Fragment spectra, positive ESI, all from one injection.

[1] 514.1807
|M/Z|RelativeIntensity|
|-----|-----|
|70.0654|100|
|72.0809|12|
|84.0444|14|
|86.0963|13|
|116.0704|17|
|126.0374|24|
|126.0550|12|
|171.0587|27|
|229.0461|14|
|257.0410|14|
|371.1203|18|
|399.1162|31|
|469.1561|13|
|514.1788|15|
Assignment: Ion C21H32N5O6S2+, likely [M+H]+ of C21H31N5O6S2; structure open. This scan alone may not settle the call. Estimated probability 0.77. Elutes at 101 s.
Peak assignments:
514.1788 = C21H32N5O6S2+ precursor
469.1561 = C20H29N4O5S2+ (loss of CH3NO)
399.1162 = C16H23N4O4S2+ (loss of C5H9NO2)
371.1203 = C15H23N4O3S2+ (loss of C6H9NO3)
171.0587 = C7H11N2OS+
126.0550 = C6H8NO2+
126.0374 = C6H8NS+
116.0704 = C5H10NO2+
86.0963 = C5H12N+
84.0444 = C4H6NO+
72.0809 = C4H10N+
70.0654 = C4H8N+
Chance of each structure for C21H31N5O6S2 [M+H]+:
NC1CSSCC(C(=O)N2CCCC2C(=O)O)NC(=O)C2CCCN2C(=O)C2CCCN2C1=O (in silico) (11%)
not listed (89%)

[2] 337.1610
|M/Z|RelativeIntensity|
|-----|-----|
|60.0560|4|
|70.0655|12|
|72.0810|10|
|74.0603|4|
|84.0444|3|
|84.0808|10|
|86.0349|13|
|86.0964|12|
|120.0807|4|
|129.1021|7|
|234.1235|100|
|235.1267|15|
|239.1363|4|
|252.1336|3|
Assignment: Reads as metal adduct ion. Estimated probability 0.54. Elutes at 100 s.

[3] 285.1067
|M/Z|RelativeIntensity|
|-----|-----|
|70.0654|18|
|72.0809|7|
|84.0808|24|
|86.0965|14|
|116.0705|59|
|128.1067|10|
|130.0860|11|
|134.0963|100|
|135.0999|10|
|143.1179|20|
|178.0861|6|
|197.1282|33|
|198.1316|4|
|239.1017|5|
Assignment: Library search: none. Candidate ion formulas, none certain: C12H17N2O6+ 0.76. The first would be C12H16N2O6 as [M+H]+. If C12H17N2O6+: main product ions: 239.1017 C11H15N2O4+, 197.1282 C10H17N2O2+, 178.0861 C10H12NO2+, 134.0963 C9H12N+, 130.0860 C6H12NO2+, 128.1067 C7H14NO+, 116.0705 C5H10NO2+, 86.0965 C5H12N+, 84.0808 C5H10N+, 72.0809 C4H10N+, 70.0654 C4H8N+. Elutes at 100 s.

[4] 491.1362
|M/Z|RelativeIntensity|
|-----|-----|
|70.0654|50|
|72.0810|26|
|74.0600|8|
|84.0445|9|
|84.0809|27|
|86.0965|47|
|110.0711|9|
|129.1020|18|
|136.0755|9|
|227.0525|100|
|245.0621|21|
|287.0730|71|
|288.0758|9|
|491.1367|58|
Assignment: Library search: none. Formula: undetermined. Fragments with one fitting formula: 86.0965 C5H12N+, 84.0809 C5H10N+, 84.0445 C4H6NO+, 74.0600 C3H8NO+, 72.0810 C4H10N+, 70.0654 C4H8N+. Elutes at 104 s.

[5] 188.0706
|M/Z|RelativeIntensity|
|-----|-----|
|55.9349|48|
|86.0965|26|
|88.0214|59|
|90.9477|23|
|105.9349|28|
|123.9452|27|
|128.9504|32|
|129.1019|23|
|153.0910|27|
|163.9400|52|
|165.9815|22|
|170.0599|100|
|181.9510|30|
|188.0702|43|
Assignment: Ion formula C11H10NO2+; adduct and structure open. Possibly formed in the source. Some main peaks are unassigned, so the spectrum may be mixed. Elutes at 103 s.

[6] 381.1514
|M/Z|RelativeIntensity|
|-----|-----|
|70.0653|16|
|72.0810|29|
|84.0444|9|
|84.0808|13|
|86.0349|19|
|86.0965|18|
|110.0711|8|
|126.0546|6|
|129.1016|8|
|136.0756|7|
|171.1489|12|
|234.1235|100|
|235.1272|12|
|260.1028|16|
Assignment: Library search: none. Formula: undetermined. Fragments with one fitting formula: 86.0965 C5H12N+, 84.0808 C5H10N+, 84.0444 C4H6NO+, 72.0810 C4H10N+, 70.0653 C4H8N+. Elutes at 101 s.

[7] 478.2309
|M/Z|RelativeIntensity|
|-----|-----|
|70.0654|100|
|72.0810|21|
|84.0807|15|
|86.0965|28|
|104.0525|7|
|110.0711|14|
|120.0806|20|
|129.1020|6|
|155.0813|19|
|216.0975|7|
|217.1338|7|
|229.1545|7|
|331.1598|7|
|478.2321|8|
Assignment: Ion C19H36N5O7S+, likely [M+H]+ of C19H35N5O7S; structure open. This scan alone may not settle the call. Estimated probability 0.90. Elutes at 100 s.
Peak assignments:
478.2321 = C19H36N5O7S+ precursor
229.1545 = C11H21N2O3+
217.1338 = C13H17N2O+
216.0975 = C8H14N3O4+
155.0813 = C7H11N2O2+
129.1020 = C6H13N2O+
120.0806 = C8H10N+
110.0711 = C5H8N3+
104.0525 = C4H10NS+
86.0965 = C5H12N+
84.0807 = C5H10N+
72.0810 = C4H10N+
70.0654 = C4H8N+

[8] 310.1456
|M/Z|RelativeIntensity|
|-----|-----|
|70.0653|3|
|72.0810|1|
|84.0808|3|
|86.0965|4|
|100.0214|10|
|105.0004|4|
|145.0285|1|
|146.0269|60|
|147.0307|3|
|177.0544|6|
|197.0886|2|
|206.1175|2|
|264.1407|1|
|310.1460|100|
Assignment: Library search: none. Candidate ion formulas, none certain: C16H24NO3S+ 0.78. The first would be C16H23NO3S as [M+H]+. If C16H24NO3S+: assigned ions: 177.0544 C10H9O3+, 146.0269 C5H8NO2S+, 105.0004 C3H5O2S+, 100.0214 C4H6NS+, 86.0965 C5H12N+, 84.0808 C5H10N+, 70.0653 C4H8N+. Elutes at 102 s.

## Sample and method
Organism: Mus musculus
Instrument: Q Exactive
Method: C18 UHPLC, Q Exactive, positive mode
Material: feces
Strain: C57BL/6N
Project: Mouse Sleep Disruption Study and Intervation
